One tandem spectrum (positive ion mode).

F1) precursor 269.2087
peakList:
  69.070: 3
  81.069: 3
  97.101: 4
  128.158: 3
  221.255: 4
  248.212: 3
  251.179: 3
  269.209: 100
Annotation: Composition C14H30NaO3+; not identified further. This ion alone may not settle the call. RT 21.2 min.

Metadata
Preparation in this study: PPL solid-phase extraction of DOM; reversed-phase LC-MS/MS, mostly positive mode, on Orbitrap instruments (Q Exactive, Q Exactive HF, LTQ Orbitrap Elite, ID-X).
Run type: pooled QC
Method: laboratory 24
Title: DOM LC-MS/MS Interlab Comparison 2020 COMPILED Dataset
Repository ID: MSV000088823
